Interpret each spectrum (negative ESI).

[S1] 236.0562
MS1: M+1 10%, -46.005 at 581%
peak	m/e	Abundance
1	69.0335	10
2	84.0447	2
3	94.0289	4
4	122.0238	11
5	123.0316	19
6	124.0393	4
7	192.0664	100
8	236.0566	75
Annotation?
Formula candidates: C11H10NO5- (38% of fragment height). Losses from the precursor: CO2 to 192.0664. Elutes at 5.8 min.

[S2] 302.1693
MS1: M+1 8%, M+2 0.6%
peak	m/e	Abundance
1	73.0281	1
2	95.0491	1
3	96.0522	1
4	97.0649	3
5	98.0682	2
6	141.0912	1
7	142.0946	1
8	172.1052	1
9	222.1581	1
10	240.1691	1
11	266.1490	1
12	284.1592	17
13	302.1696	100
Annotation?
Composition C15H25O6-; not identified further. The selected precursor is its M+1 isotope peak. Elutes at 8.3 min.

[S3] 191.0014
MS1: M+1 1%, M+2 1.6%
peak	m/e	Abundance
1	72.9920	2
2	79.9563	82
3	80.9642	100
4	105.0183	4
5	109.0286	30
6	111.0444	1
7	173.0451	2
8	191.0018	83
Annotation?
Likely inorganic or metal-containing ion. Confidence 0.80. Elutes at 7.8 min.

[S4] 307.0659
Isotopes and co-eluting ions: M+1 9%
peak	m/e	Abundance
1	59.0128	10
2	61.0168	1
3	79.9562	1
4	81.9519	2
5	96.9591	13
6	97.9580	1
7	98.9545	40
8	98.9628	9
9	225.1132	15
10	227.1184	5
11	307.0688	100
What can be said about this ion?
Likely inorganic or metal-containing ion. Confidence 0.80. Elutes at 8.0 min.

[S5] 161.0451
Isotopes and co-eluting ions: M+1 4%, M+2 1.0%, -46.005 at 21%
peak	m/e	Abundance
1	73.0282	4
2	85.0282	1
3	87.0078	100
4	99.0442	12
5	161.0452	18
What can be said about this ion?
Best ion formula, uncertain: C6H9O5-. May be an in-source fragment. Elutes at 5.7 min.

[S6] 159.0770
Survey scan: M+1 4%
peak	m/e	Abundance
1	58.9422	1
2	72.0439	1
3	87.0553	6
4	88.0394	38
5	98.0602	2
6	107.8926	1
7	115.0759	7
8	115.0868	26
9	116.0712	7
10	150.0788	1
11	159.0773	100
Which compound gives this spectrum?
Best ion formula, uncertain: C6H11N2O3-. This scan alone may not settle the call. Elutes at 8.3 min.

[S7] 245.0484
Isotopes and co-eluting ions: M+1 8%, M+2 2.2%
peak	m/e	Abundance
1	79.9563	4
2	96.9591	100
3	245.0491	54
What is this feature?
Composition C10H13O5S-; not identified further. Another ion of the same compound would help confirm this. Elutes at 7.9 min.

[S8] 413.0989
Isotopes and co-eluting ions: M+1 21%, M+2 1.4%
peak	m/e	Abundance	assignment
1	118.0288	3
2	120.0445	3
3	132.0442	2
4	134.0603	3
5	147.0318	7
6	160.0399	8	C9H6NO2-
7	162.0555	26	C9H8NO2-
8	206.0458	100	C10H8NO4-
9	300.3325	1
Which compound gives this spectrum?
Best ion formula, uncertain: C20H17N2O8-. Confidence 0.75. Elutes at 7.8 min.

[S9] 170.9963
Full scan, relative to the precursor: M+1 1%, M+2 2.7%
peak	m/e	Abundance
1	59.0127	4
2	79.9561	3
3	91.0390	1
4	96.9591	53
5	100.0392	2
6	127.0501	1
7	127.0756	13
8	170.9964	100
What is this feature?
Composition C3H7O6S-; not identified further. This scan alone may not settle the call. Elutes at 8.5 min.

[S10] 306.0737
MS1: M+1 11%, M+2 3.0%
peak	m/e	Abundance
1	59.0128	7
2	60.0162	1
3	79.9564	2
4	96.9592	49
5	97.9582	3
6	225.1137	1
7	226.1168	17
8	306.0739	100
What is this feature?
Composition C12H17O7S-; not identified further. The selected precursor is its M+1 isotope peak. Elutes at 7.9 min.

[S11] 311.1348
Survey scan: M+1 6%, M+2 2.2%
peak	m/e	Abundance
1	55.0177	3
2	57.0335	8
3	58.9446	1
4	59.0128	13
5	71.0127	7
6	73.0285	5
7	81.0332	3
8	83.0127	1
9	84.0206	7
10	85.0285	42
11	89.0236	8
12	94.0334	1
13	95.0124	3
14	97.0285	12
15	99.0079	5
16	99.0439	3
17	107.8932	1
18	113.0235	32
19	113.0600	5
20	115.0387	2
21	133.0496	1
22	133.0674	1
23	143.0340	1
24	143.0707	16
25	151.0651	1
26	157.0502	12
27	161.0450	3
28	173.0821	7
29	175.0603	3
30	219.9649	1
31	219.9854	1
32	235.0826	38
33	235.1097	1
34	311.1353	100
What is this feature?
Best ion formula, uncertain: C12H23O9-. Elutes at 6.7 min.

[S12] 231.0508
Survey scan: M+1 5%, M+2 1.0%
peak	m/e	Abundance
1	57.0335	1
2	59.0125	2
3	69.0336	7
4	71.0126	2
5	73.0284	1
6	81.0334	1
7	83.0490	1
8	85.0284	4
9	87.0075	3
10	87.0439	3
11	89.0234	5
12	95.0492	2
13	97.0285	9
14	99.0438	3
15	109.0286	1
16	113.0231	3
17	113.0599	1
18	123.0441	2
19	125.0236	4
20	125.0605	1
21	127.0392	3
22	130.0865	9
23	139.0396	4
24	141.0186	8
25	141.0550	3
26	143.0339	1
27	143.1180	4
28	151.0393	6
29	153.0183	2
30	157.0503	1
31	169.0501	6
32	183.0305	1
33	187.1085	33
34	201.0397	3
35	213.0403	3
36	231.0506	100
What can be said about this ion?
Best ion formula, uncertain: C9H11O7-. Elutes at 5.9 min.

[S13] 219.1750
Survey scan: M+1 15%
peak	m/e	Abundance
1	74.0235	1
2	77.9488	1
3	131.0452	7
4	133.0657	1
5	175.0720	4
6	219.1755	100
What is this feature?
Best ion formula, uncertain: C15H23O-. This scan alone may not settle the call. Elutes at 8.5 min.

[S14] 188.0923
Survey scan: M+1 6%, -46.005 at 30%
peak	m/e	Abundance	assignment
1	71.0125	1
2	72.0079	1
3	74.0237	6
4	77.9500	1
5	80.9368	1
6	98.0603	5
7	104.0342	1
8	112.0390	1
9	113.0595	3
10	115.0752	4
11	116.0706	9
12	126.0553	3
13	130.0869	3
14	142.0864	8
15	144.1023	71	C7H14NO2- (CO2 lost)
16	170.0818	3	C8H12NO3- (H2O lost)
17	183.8070	1
18	188.0926	100	C8H14NO4- (precursor)
Which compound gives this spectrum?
Best ion formula, uncertain: C8H14NO4-. This spectrum alone may not be enough to confirm it. Confidence 0.63. Elutes at 7.0 min.

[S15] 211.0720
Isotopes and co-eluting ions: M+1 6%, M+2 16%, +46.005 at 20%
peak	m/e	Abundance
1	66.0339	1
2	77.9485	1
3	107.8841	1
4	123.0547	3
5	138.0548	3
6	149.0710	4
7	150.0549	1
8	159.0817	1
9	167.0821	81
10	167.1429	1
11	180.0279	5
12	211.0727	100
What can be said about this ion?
Formula candidates: C9H11N2O4- (48% of fragment height). Top candidate: [M-H]- of C9H12N2O4. Losses from the precursor: CO2 to 167.0821. Elutes at 5.9 min.

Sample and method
Source: Homo sapiens
Instrument: Thermo Q Exactive HF hybrid Orbitrap
Study design: Global polar stool metabolomics in children at high risk of peanut allergy, comparing those who developed peanut allergy with those who stayed tolerant. Stool was sampled in infancy and again in mid-childhood from the same children.
This injection: clinical group: not peanut allergic (tolerant); material: feces; chromatography: HILIC; SeQuant ZIC-pHILIC (150 x 2.1 mm,5um); allergic infant: Tolerant 8 yrs
Data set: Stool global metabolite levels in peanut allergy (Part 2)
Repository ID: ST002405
